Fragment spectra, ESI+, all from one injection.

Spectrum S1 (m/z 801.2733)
ABUNDANT: [205.0471 [C9H10NaO4+],232.0709 [C11H13NaO4+•],429.1526 [C21H26NaO8+]]
LESS ABUNDANT: [161.0598 [C10H9O2+],175.0365 [C8H8NaO3+],177.0542 [C10H9O3+],245.0788 [C12H14NaO4+],395.1117 [C22H19O7+]]
LOW ABUNDANCE: [147.0439 [C9H7O2+],204.0396,206.0503,231.0636 [C11H12NaO4+]]
Call: Best ion formula, uncertain: C41H46NaO15+. (p = 0.65). It comes off at 273 s.

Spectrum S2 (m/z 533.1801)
ABUNDANT: [147.0441 [C9H7O2+]]
LESS ABUNDANT: [119.0489 [C8H7O+],137.0595 [C8H9O2+],153.0540 [C8H9O3+],229.0851 [C14H13O3+],337.1068 [C20H17O5+ (loss of C10H12O4)],369.1329 [C21H21O6+ (loss of C9H8O3)]]
LOW ABUNDANCE: [177.0551 [C10H9O3+]]
Call: Ion C30H29O9+, likely [M+H]+ of C30H28O9; structure open. (p = 0.78). It comes off at 271 s.

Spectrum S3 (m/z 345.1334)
ABUNDANT: [145.0284 [C9H5O2+],169.0495 [C8H9O4+ (loss of C11H12O2)],177.0546 [C10H9O3+ (loss of C9H12O3)],313.1067 [C18H17O5+ (loss of CH4O)]]
LESS ABUNDANT: [109.0650 [C7H9O+],117.0332 [C8H5O+],131.0492 [C9H7O+],178.0579,191.0698 [C11H11O3+ (loss of C8H10O3)],285.1112 [C17H17O4+ (loss of C2H4O2)],295.0964 [C18H15O4+ (loss of CH6O2)],312.0630,314.1114,345.1338 [C19H21O6+ (precursor)]]
LOW ABUNDANCE: [81.0336 [C5H5O+],97.0648,99.0442 [C5H7O2+],127.0390,225.0904,253.0865,299.0906,330.0724]
Call: Ion C19H21O6+, likely [M+H]+ of C19H20O6; structure open. (p = 0.80). It comes off at 287 s.

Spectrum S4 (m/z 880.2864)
ABUNDANT: [177.0545 [C10H9O3+]]
LESS ABUNDANT: [109.0284 [C6H5O2+],127.0389 [C6H7O3+],145.0283 [C9H5O2+],169.0495 [C8H9O4+],345.0969 [C18H17O7+]]
LOW ABUNDANCE: [178.0578,303.0856 [C16H15O6+]]
Call: Tentatively COc1cc(C=CC(=O)OCC2OC(COC(C)=O)(OC3OC(COC(C)=O)C(O)C(OC(C)=O)C3OC(C)=O)C(OC(=O)C=Cc3ccc(O)c(OC)c3)C2O)ccc1O or a related isomer (C40H46O21, [M+NH4]+). Class: Carboxylic acids and derivatives. (p = 0.53). It comes off at 288 s.
Structure candidates for C40H46O21 [M+NH4]+, most likely first: COc1cc(C=CC(=O)OCC2OC(COC(C)=O)(OC3OC(COC(C)=O)C(OC(C)=O)C(O)C3OC(C)=O)C(OC(=O)C=Cc3ccc(O)c(OC)c3)C2O)ccc1O, p=30% | COc1cc(C=CC(=O)OCC2OC(COC(C)=O)(OC3OC(COC(C)=O)C(O)C(OC(C)=O)C3OC(C)=O)C(OC(=O)C=Cc3ccc(O)c(OC)c3)C2O)ccc1O, p=19% | COc1cc(C=CC(=O)OCC2OC(COC(C)=O)(OC3OC(COC(C)=O)C(OC(C)=O)C(OC(C)=O)C3O)C(OC(=O)C=Cc3ccc(O)c(OC)c3)C2O)ccc1O, p=9% | none of these, p=42%

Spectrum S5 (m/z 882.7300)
ABUNDANT: [109.0285 [C6H5O2+],177.0546 [C10H9O3+],178.0580,184.0734 [C5H15NO4P+]]
LESS ABUNDANT: [127.0389 [C6H7O3+],145.0285 [C9H5O2+],169.0496 [C8H9O4+],179.0598]
LOW ABUNDANCE: [86.0968,110.0319,146.0322,170.0534,345.0970,346.0993]
Call: A weak lead: PC O-44:3, C52H100NO7P, [M+H]+. (p = 0.57). It comes off at 289 s.

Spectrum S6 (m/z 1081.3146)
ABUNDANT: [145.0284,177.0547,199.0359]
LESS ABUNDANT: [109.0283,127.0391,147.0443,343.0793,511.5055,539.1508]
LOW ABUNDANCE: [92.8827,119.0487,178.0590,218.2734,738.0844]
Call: Fragments with one fitting formula: 127.0391 C6H7O3+, 109.0283 C6H5O2+. No formula scored well. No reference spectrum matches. It comes off at 276 s.

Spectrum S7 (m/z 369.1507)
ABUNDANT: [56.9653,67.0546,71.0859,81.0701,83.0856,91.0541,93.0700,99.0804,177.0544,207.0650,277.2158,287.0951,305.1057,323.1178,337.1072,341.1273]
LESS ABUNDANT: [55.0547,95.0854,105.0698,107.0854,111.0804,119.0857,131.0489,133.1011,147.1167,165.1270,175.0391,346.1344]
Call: Fragments with one fitting formula: 165.1270 C11H17O+, 147.1167 C11H15+, 133.1011 C10H13+, 119.0857 C9H11+, 111.0804 C7H11O+, 107.0854 C8H11+, 105.0698 C8H9+, 99.0804 C6H11O+, 95.0854 C7H11+, 93.0700 C7H9+, 91.0541 C7H7+, 83.0856 C6H11+, 81.0701 C6H9+, 71.0859 C5H11+, 67.0546 C5H7+, 55.0547 C4H7+. Possible markers: 91.0541 (benzyl or tropylium). No formula scored well. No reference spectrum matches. It comes off at 276 s.

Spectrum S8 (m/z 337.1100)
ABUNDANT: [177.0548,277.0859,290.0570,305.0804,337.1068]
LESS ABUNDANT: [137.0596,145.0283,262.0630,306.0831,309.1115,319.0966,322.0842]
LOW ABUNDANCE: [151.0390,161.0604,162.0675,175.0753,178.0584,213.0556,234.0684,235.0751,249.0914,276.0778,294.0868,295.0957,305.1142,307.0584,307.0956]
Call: Reads as calcium adduct ion (CaC17H19N3O2+). (p = 0.64). It comes off at 285 s.

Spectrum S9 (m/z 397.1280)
ABUNDANT: [147.0440 [C9H7O2+],365.1014 [C21H17O6+ (loss of CH4O)]]
LESS ABUNDANT: [119.0494 [C8H7O+],137.0597 [C8H9O2+],177.0547 [C10H9O3+],213.0545 [C13H9O3+ (loss of C9H12O4)],277.0857 [C18H13O3+ (loss of C4H8O4)],305.0796,322.0830,337.1075 [C20H17O5+ (loss of C2H4O2)],397.1299 [C22H21O7+ (precursor)]]
Call: Ion C22H21O7+, likely [M+H]+ of C22H20O7; structure open. (p = 0.73). It comes off at 286 s.

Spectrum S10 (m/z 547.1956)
ABUNDANT: [147.0441 [C9H7O2+]]
LESS ABUNDANT: [119.0494 [C8H7O+],148.0476,351.1238 [C21H19O5+ (loss of C10H12O4)],383.1497 [C22H23O6+ (loss of C9H8O3)]]
LOW ABUNDANCE: [352.0559]
Call: Ion C31H31O9+, likely [M+H]+ of C31H30O9; structure open. (p = 0.72). It comes off at 278 s.

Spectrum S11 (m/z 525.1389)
ABUNDANT: [151.0390 [C8H7O3+],299.0545 [C16H11O6+],312.0623 [C17H12O6+•],329.0654 [C17H13O7+ (loss of C10H12O4)],330.0722 [C17H14O7+•],331.0809 [C17H15O7+ (loss of C10H10O4)],525.1383 [C27H25O11+ (precursor)]]
LESS ABUNDANT: [153.0183 [C7H5O4+],178.0623 [C10H10O3+•],196.0730,241.0496 [C14H9O4+],255.0650 [C15H11O4+],256.0723 [C15H12O4+•],284.0675 [C16H12O5+•],287.0545 [C15H11O6+],300.0572,301.0697 [C16H13O6+],311.0548 [C17H11O6+],313.0683,315.0498 [C16H11O7+],332.0851]
LOW ABUNDANCE: [269.0435 [C15H9O5+],271.0593 [C15H11O5+],273.0749,286.0466,316.0556,344.0875,495.1275]
Call: Ion C27H25O11+, likely [M+H]+ of C27H24O11; structure open. (p = 0.81). It comes off at 274 s.
Structure candidates for C27H24O11 [M+H]+, most likely first: COc1cc(C(=O)C(CO)Oc2c(OC)cc(-c3cc(=O)c4c(O)cc(O)cc4o3)cc2OC)ccc1O (in silico), p=20% | none of these, p=80%

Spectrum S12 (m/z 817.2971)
ABUNDANT: [177.0549 [C10H9O3+],205.0473 [C9H10NaO4+]]
LESS ABUNDANT: [68.9895,76.0253,137.0596 [C8H9O2+],145.0277 [C9H5O2+],147.0435 [C9H7O2+],454.1804 [C32H24NO2+]]
Call: Best ion formula, uncertain: C44H46N2NaO12+. Another ion of the same compound would help confirm this. (p = 0.51). It comes off at 275 s.

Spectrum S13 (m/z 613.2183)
ABUNDANT: [145.0284 [C9H5O2+],177.0546 [C10H9O3+]]
LESS ABUNDANT: [378.0974 [C21H16NO6+],420.1445 [C24H22NO6+ (loss of C10H11NO3)],437.1698 [C24H25N2O6+ (loss of C10H8O3)]]
LOW ABUNDANCE: [72.0813 [C4H10N+],117.0337 [C8H5O+],178.0591]
Call: Best ion formula, uncertain: C34H33N2O9+. (p = 0.63). It comes off at 280 s.

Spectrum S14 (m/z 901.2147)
ABUNDANT: [133.0647 [C9H9O+],147.0442 [C9H7O2+],177.0547 [C10H9O3+]]
LESS ABUNDANT: [119.0490 [C8H7O+],167.0702 [C9H11O3+],175.0387 [C10H7O3+],223.0594 [C11H11O5+],229.8217,259.9134,325.1052 [C14H22KO6+],352.7003,355.1165,377.2599 [C25H38K+],383.1508,473.5347,851.5388]
Call: Tentatively COc1cc(C=CC(=O)OCC2OC(COC(C)=O)(OC3OC(COC(C)=O)C(O)C(OC(C)=O)C3OC(C)=O)C(OC(=O)C=Cc3ccc(O)c(OC)c3)C2O)ccc1O or a related isomer (C40H46O21, [M+K]+). Class: Carboxylic acids and derivatives. Another ion of the same compound would help confirm this. (p = 0.52). It comes off at 289 s.

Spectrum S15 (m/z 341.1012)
ABUNDANT: [235.0755 [C16H11O2+ (loss of C3H6O4)],263.0697 [C17H11O3+ (loss of C2H6O3)],295.0964 [C18H15O4+ (loss of CH2O2)],323.0913 [C19H15O5+ (loss of H2O)]]
LESS ABUNDANT: [62.0605,151.0391 [C8H7O3+ (loss of C11H10O3)],264.0761,280.0745,308.0677 [C18H12O5+•],313.1066 [C18H17O5+ (loss of CO)],322.2740,324.0944,341.1020 [C19H17O6+ (precursor)]]
LOW ABUNDANCE: [137.0593 [C8H9O2+],177.0544 [C10H9O3+ (loss of C9H8O3)],178.0576,281.0793,291.0641,295.1286,296.0997,323.2770]
Call: Ion C19H17O6+, likely [M+H]+ of C19H16O6; structure open. (p = 0.85). It comes off at 290 s.
Structure candidates for C19H16O6 [M+H]+, most likely first: COc1cc(-c2c(O)c(C=O)cc3ccc(O)c(OC)c23)ccc1O, p=7% | COc1cc(-c2cc3cc(C=CC(=O)O)cc(OC)c3o2)ccc1O, p=5% | COc1ccc(-c2cc3cc(C=CC(=O)O)cc(OC)c3o2)cc1O, p=3% | none of these, p=85%

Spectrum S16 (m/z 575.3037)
ABUNDANT: [203.0526 [C6H12NaO6+],227.1252 [C10H20NaO4+],389.1781 [C16H30NaO9+ (loss of C10H18O3)],575.3034 [C26H48NaO12+ (precursor)]]
LESS ABUNDANT: [147.0439 [C9H7O2+],366.1096,390.1805]
LOW ABUNDANCE: [177.0544 [C10H9O3+],185.0425]
Call: Best ion formula, uncertain: C26H48NaO12+. (p = 0.86). It comes off at 278 s.

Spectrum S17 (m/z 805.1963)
ABUNDANT: [147.0437 [C9H7O2+],177.0547 [C10H9O3+],205.0472,309.0751 [C18H13O5+],315.0849,329.0663 [C17H13O7+]]
LESS ABUNDANT: [116.0285,145.0284 [C9H5O2+],151.0387 [C8H7O3+],153.0178 [C7H5O4+],167.0697 [C9H11O3+],169.0502 [C8H9O4+],175.0374,178.0585,181.0494 [C9H9O4+],206.0508,213.0552 [C13H9O3+],227.1654,268.0705,276.9641,281.0798 [C17H13O4+],283.0963 [C17H15O4+],325.0687,327.0856 [C18H15O6+],331.0788,337.0717 [C19H13O6+],353.0656 [C19H13O7+],430.1481]
Call: Best ion formula, uncertain: C40H37O18+. (p = 0.76). It comes off at 272 s.

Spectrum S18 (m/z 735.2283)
ABUNDANT: [177.0547 [C10H9O3+],201.0545 [C12H9O3+],355.1176 [C20H19O6+]]
LESS ABUNDANT: [119.0490 [C8H7O+],137.0594 [C8H9O2+],145.0286 [C9H5O2+],147.0439 [C9H7O2+],169.0496 [C8H9O4+],175.0389 [C10H7O3+],202.0576,231.0646 [C13H11O4+],305.0795,337.1062 [C20H17O5+]]
Call: Best ion formula, uncertain: C38H39O15+. (p = 0.55). It comes off at 278 s.

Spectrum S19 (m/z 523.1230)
ABUNDANT: [315.0858 [C17H15O6+],523.1230 [C27H23O11+ (precursor)]]
LESS ABUNDANT: [133.0286 [C8H5O2+],137.0597 [C8H9O2+],149.0233 [C8H5O3+],153.0181 [C7H5O4+],177.0182 [C9H5O4+],181.0495 [C9H9O4+],313.0698 [C17H13O6+],314.0768,329.0657 [C17H13O7+ (loss of C10H10O4)],331.0817 [C17H15O7+ (loss of C10H8O4)],417.0989,431.0753 [C24H15O8+ (loss of C3H8O3)],462.0929 [C25H18O9+•],477.1185 [C26H21O9+ (loss of CH2O2)]]
LOW ABUNDANCE: [147.0443 [C9H7O2+],163.0389 [C9H7O3+],241.0499 [C14H9O4+],299.0530,301.0663,315.0517,316.0564,316.0888,403.0822 [C23H15O7+ (loss of C4H8O4)],418.1065,433.0933,463.1006]
Call: Ion C27H23O11+, likely [M+H]+ of C27H22O11; structure open. (p = 0.89). It comes off at 285 s.

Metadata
Source given for the study: C57BL/6N
Mass spectrometer: Q Exactive
Preparation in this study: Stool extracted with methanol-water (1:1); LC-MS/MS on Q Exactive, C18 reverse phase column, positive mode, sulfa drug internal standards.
Sample metadata: material: rodent bedding; latitude and longitude as deposited: 42.06 N, 87.67 W; method: C18 reverse phase, positive mode, Q Exactive; time: pre sleep deprivation; extract: methanol-water (1:1)
Dataset: ONR Primary - Stool
Accession: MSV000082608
